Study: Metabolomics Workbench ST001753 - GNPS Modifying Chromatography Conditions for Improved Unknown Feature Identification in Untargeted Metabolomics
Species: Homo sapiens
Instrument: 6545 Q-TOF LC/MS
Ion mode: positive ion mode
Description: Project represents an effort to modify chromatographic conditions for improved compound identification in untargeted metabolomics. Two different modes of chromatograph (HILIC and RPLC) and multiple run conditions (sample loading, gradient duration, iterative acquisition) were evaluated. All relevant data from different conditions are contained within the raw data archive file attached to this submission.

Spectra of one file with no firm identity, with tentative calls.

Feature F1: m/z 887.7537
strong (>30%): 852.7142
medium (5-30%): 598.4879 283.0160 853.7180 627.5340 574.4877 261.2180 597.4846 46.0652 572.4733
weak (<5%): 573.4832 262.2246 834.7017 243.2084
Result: Neutral losses: H2O + NH3 to 852.7142. By mass alone: 46.0652 C2H8N+.

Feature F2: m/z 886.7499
strong (>30%): 851.7094 [C55H95O6+ (loss of H2O + NH3)]
medium (5-30%): 852.7155 595.4708 573.4865 [C37H65O4+] 259.2052 [C18H27O+] 575.5005 [C37H67O4+] 283.0181 597.4885 [C39H65O4+] 261.2199 [C18H29O+]
weak (<5%): 571.4682 [C37H63O4+] 313.2696 627.5362 263.2345 315.2307
Result: Ion formula probably C55H100NO7+.

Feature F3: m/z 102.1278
strong (>30%): 58.0651 [C3H8N+ (loss of C3H8)] 46.0656 [C2H8N+ (loss of C4H8)] 102.1265 [C6H16N+ (precursor)] 74.0962 [C4H12N+ (loss of C2H4)]
medium (5-30%): 44.0502 [C2H6N+ (loss of C4H10)] 72.0815 [C4H10N+ (loss of C2H6)]
weak (<5%): 73.0884 57.0694 [C4H9+ (loss of C2H7N)] 74.0593
Result: Likely Triethylamine, CCN(CC)CC (C6H15N, [M+H]+). Likely class: Organonitrogen compounds.
Possible structures for C6H15N [M+H]+ (probability): Triethylamine, CCN(CC)CC, p=0.80 | not listed, p=0.20

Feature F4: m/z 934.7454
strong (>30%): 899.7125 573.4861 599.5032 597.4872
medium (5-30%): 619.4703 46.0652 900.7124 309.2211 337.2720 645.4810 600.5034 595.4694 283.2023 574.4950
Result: By mass alone: 46.0652 C2H8N+.

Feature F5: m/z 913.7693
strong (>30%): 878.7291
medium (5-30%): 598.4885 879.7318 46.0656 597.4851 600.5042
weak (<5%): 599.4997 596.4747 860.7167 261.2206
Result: Neutral losses: H2O + NH3 to 878.7291. By mass alone: 46.0656 C2H8N+.

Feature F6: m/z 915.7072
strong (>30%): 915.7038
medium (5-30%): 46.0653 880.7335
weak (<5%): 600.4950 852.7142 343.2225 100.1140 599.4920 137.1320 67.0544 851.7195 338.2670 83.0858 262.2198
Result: By mass alone: 137.1320 C10H17+, 67.0544 C5H7+, 46.0653 C2H8N+.

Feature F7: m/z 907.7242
strong (>30%): 184.0726 [C5H15NO4P+]
medium (5-30%): 333.2006 578.5190 630.5489 651.4622 [C37H66NO6P+•] 617.5182 625.5137 625.4444
Result: A weak lead: SM 48:5;O3, C53H99N2O7P, [M+H]+.

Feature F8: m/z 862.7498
strong (>30%): 827.7096 [C53H95O6+ (loss of H2O + NH3)] 261.2199 [C18H29O+] 545.4556 [C35H61O4+] 599.5016 549.4870 [C35H65O4+]
medium (5-30%): 828.7161 [C53H96O6+•] 243.2081 573.4879 [C37H65O4+] 809.7009 [C53H93O5+ (loss of 2 H2O + NH3)] 571.4665 547.4683 546.4585 600.5057 550.4916
Result: Likely formula C53H96O7 ([M+NH4]+, ion C53H100NO7+).

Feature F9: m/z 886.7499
strong (>30%): 851.7120 [C55H95O6+ (loss of H2O + NH3)]
medium (5-30%): 259.2045 [C18H27O+] 852.7117 575.5016 [C37H67O4+] 595.4738 569.4528 [C37H61O4+] 283.0169 597.4839 [C39H65O4+] 571.4708 [C37H63O4+] 630.4730 [C38H64NO6+] 46.0651 576.5013 241.1962
weak (<5%): 315.2319 [C21H31O2+]
Result: Ion formula probably C55H100NO7+.

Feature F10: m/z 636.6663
strong (>30%): 636.6635 [C42H86NO2+ (precursor)] 268.2990 [C18H38N+] 618.6530 [C42H84NO+ (loss of H2O)]
medium (5-30%): 286.3094 [C18H40NO+] 368.3856 619.6536
weak (<5%): 269.3009 97.1005 [C7H13+] 83.0850 44.0501 71.0863 57.0707
Result: [M+H]+ of C42H85NO2; a weak lead is N-[(2S,3R)-3-hydroxyoctadecan-2-yl]tetracosanamide, CCCCCCCCCCCCCCCCCCCCCCCC(=O)NC(C)C(O)CCCCCCCCCCCCCCC or something close to it.
Possible structures for C42H85NO2 [M+H]+ (probability): N-[(2S,3R)-3-hydroxyoctadecan-2-yl]tetracosanamide, CCCCCCCCCCCCCCCCCCCCCCCC(=O)NC(C)C(O)CCCCCCCCCCCCCCC, p=0.52 | N-(1-hydroxyoctadecan-2-yl)tetracosanamide, CCCCCCCCCCCCCCCCCCCCCCCC(=O)NC(CO)CCCCCCCCCCCCCCCC, p=0.05 | not listed, p=0.43

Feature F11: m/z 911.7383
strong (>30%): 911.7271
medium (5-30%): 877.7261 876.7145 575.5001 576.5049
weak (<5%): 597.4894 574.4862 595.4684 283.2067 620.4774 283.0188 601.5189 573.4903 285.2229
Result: Not annotated.

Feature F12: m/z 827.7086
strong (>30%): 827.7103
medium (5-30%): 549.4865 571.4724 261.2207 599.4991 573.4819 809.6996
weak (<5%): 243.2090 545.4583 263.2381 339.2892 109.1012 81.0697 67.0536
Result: By mass alone: 109.1012 C8H13+, 81.0697 C6H9+, 67.0536 C5H7+.

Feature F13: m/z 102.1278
strong (>30%): 58.0650 [C3H8N+ (loss of C3H8)] 102.1275 [C6H16N+ (precursor)] 74.0960 [C4H12N+ (loss of C2H4)] 46.0650 [C2H8N+ (loss of C4H8)]
medium (5-30%): 72.0804 [C4H10N+ (loss of C2H6)] 72.9362 41.0386 [C3H5+ (loss of C3H11N)] 73.9352 72.0448
weak (<5%): 84.9366 44.0484 57.0716 56.9325
Result: Likely Triethylamine, CCN(CC)CC (C6H15N, [M+H]+). Likely class: Organonitrogen compounds.
Possible structures for C6H15N [M+H]+ (probability): Triethylamine, CCN(CC)CC, p=0.80 | not listed, p=0.20

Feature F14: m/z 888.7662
strong (>30%): 853.7239 [C55H97O6+ (loss of H2O + NH3)] 571.4704 [C37H63O4+] 261.2210 [C18H29O+] 599.5033 [C39H67O4+]
medium (5-30%): 854.7277 575.5041 [C37H67O4+] 243.2098 [C18H27+] 835.7156 [C55H95O5+ (loss of 2 H2O + NH3)] 573.4858 [C37H65O4+] 576.5038 597.4804 600.5043
weak (<5%): 629.5478 [C41H73O4+] 628.5403
Result: Likely formula C55H98O7 ([M+NH4]+, ion C55H102NO7+). Likely class: Glycerolipids.

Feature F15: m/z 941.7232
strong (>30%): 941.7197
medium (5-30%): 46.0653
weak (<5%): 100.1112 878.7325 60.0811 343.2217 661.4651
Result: By mass alone: 100.1112 C6H14N+, 46.0653 C2H8N+.

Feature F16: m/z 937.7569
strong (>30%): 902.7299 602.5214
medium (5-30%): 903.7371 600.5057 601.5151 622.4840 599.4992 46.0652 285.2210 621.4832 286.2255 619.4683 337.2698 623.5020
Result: By mass alone: 46.0652 C2H8N+.

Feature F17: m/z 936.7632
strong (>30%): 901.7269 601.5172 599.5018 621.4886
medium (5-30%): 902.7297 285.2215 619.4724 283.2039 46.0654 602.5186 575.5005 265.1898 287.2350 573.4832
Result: Neutral losses: H2O + NH3 to 901.7269. By mass alone: 46.0654 C2H8N+.

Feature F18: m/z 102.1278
strong (>30%): 58.0654 [C3H8N+ (loss of C3H8)] 74.0965 [C4H12N+ (loss of C2H4)] 102.1281 [C6H16N+ (precursor)] 46.0653 [C2H8N+ (loss of C4H8)]
medium (5-30%): 72.0806 [C4H10N+ (loss of C2H6)]
weak (<5%): 41.0394 [C3H5+ (loss of C3H11N)] 44.0500 [C2H6N+ (loss of C4H10)] 72.0438 57.0692
Result: Likely Triethylamine, CCN(CC)CC (C6H15N, [M+H]+). Likely class: Organonitrogen compounds.
Possible structures for C6H15N [M+H]+ (probability): Triethylamine, CCN(CC)CC, p=0.80 | not listed, p=0.20

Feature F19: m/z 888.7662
strong (>30%): 853.7267 [C55H97O6+ (loss of H2O + NH3)]
medium (5-30%): 854.7290 597.4867 575.5033 [C37H67O4+] 261.2205 [C18H29O+] 573.4871 [C37H65O4+]
weak (<5%): 571.4707 599.5009 243.2099 835.7169 598.4885 576.5056
Result: Likely formula C55H98O7 ([M+NH4]+, ion C55H102NO7+). Likely class: Glycerolipids.

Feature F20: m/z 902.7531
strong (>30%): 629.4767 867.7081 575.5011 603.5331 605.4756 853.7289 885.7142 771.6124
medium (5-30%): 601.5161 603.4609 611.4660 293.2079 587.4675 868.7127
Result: Unknown.

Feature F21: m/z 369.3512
strong (>30%): 369.3504 [C27H45+ (precursor)] 147.1152 109.1012 [C8H13+] 57.0700 [C4H9+] 161.1319 [C12H17+] 135.1154 83.0854 [C6H11+] 149.1309 123.1172 [C9H15+] 175.1476 [C13H19+ (loss of C14H26)] 81.0702 [C6H9+] 133.1002 [C10H13+] 203.1804
medium (5-30%): 111.1165 [C8H15+]
Result: Composition C27H45+; not identified further. Likely class: Steroids and steroid derivatives.

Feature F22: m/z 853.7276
strong (>30%): 853.7254 [C55H97O6+ (precursor)]
medium (5-30%): 597.4868 [C39H65O4+]
weak (<5%): 552.5065 755.6078 261.2197 [C18H29O+] 575.5069 835.7137 [C55H95O5+ (loss of H2O)] 313.2726 [C19H37O3+] 523.4432 598.4939 [C39H66O4+•] 580.5341 57.0712 551.5068 128.1067
Result: Ion formula probably C55H97O6+.

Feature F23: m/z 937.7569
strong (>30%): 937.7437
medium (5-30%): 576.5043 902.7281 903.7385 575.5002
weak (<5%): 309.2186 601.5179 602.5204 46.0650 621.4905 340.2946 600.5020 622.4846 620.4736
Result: By mass alone: 46.0650 C2H8N+.

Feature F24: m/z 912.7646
strong (>30%): 877.7255 [C57H97O6+ (loss of H2O + NH3)] 575.5002 [C37H67O4+]
medium (5-30%): 912.7532 [C57H102NO7+ (precursor)] 878.7269 46.0655 285.2215 [C20H29O+] 259.2049 [C18H27O+] 576.5047 595.4672 597.4865 [C39H65O4+] 599.4946 573.4851 [C37H65O4+] 601.5135 621.4816
Result: Ion formula probably C57H102NO7+.

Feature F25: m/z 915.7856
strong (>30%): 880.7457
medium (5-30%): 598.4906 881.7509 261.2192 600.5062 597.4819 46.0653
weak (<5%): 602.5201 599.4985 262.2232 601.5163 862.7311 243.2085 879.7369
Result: Neutral losses: H2O + NH3 to 880.7457. By mass alone: 46.0653 C2H8N+.

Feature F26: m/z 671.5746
strong (>30%): 369.3503 [C27H45+] 671.5734 [C47H75O2+ (precursor)]
medium (5-30%): 303.2291 370.3520 147.1163 [C11H15+] 161.1319 [C12H17+] 95.0853 [C7H11+] 149.1310
weak (<5%): 109.0994 203.1790 [C15H23+] 71.0858 [C5H11+] 81.0693 [C6H9+] 243.2098 [C18H27+] 175.1464
Result: A weak lead: CE 20:5, C47H74O2, [M+H]+.

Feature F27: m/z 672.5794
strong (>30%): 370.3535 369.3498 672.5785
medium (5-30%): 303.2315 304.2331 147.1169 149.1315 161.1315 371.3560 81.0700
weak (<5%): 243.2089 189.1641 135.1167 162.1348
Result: By mass alone: 161.1315 C12H17+, 149.1315 C11H17+, 147.1169 C11H15+, 81.0700 C6H9+.

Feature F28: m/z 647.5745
strong (>30%): 647.5755 [C45H75O2+ (precursor)] 279.2304 [C18H31O2+]
medium (5-30%): 369.3483 81.0692 [C6H9+] 359.2932 [C24H39O2+] 371.2941 [C25H39O2+]
weak (<5%): 95.0844 [C7H11+] 109.1010 [C8H13+] 439.3546 [C30H47O2+] 193.1934 367.3343 [C27H43+] 317.2439 135.1166 [C10H15+] 277.2147 [C18H29O2+]
Result: Ion formula probably C45H75O2+. Likely class: Steroids and steroid derivatives.

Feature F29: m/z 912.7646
strong (>30%): 575.5016 [C37H67O4+] 877.7247 [C57H97O6+ (loss of H2O + NH3)]
medium (5-30%): 878.7283 285.2197 [C20H29O+] 576.5052 595.4734 621.4885 597.4874 [C39H65O4+] 603.5337 [C39H71O4+]
weak (<5%): 286.2260 623.5050 549.4816 187.1461 577.5197
Result: Ion formula probably C57H102NO7+.
